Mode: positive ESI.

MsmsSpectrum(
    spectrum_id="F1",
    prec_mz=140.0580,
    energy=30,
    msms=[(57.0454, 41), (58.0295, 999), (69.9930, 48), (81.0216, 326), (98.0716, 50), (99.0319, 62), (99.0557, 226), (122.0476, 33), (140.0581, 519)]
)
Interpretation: Small ions: 99.0557 C4H7N2O+. The spectrum may be mixed. RT = 23.4 min

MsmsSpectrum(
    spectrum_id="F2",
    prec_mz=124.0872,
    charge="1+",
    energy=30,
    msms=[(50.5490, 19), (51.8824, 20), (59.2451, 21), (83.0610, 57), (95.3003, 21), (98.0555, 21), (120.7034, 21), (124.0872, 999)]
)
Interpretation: Ion formula C6H10N3+; adduct and structure open. This scan alone may not settle the call. RT = 23.7 min

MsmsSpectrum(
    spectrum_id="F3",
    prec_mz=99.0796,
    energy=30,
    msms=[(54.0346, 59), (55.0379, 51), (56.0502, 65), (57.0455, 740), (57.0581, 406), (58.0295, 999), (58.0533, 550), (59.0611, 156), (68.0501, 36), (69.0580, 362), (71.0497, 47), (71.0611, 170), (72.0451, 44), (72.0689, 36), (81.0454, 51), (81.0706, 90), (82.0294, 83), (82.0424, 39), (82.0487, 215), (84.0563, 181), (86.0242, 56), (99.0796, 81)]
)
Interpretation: Small ions: 84.0563 C3H6N3+, 81.0706 C6H9+, 71.0611 C3H7N2+. RT = 23.5 min

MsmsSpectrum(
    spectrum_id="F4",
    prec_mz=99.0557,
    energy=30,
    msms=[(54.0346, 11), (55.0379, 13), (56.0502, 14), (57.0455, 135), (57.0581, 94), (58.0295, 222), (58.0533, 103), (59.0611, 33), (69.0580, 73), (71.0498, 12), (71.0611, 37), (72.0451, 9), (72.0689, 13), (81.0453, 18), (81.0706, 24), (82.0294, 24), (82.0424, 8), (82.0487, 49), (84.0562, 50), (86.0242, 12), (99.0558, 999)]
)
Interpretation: Losses from the precursor: C2H2O to 57.0455. Small ions: 82.0294 C4H4NO+, 81.0453 C4H5N2+, 71.0611 C3H7N2+, 71.0498 C4H7O+. The spectrum may be mixed. RT = 23.5 min

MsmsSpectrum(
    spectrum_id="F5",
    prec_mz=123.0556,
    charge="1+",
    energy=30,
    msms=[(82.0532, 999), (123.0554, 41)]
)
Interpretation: Best ion formula, uncertain: C6H7N2O+. This scan alone may not settle the call. The spectrum may be mixed. RT = 23.5 min

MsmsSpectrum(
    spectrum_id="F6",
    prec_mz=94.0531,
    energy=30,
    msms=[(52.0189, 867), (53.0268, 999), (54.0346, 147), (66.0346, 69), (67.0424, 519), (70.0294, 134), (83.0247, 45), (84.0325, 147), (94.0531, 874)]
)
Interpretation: Losses from the precursor: HCN to 67.0424. Small ions: 66.0346 C4H4N+. RT = 23.5 min

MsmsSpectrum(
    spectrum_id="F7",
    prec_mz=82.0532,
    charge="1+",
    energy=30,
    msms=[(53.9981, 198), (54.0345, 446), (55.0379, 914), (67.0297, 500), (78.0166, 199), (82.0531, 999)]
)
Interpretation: Small ions: 67.0297 C3H3N2+, 54.0345 C3H4N+. RT = 24.0 min

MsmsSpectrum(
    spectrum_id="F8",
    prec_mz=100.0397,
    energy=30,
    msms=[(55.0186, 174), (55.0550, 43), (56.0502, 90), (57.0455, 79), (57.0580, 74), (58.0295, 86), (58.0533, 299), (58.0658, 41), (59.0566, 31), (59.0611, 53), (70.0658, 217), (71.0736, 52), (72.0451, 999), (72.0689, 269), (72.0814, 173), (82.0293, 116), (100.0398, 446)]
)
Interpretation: Best ion formula, uncertain: C4H6NO2+. The spectrum may be mixed. RT = 23.8 min.
Peaks:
- 55.0186 C3H3O+ (CH3NO lost)
- 56.0502 C3H6N+ (CO2 lost)
- 58.0295 C2H4NO+ (C2H2O lost)
- 72.0451 C3H6NO+ (CO lost)
- 82.0293 C4H4NO+ (H2O lost)
- 100.0398 C4H6NO2+ (precursor)
Chance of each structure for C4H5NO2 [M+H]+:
- Succinimide, O=C1CCC(=O)N1: 16%
- something else: 84%

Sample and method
Source: Mus musculus
Acquired on: Thermo Q Exactive HF-X Orbitrap
Sample metadata: material: Liver; extract: acetonitrile/methanol/water 4/4/2; genotype: wild type; treatment: fed (control); method: HILIC positive mode; chromatography: HILIC; Merck ZIC-HILIC (2.1x100 mm, 3.5 μm)
Data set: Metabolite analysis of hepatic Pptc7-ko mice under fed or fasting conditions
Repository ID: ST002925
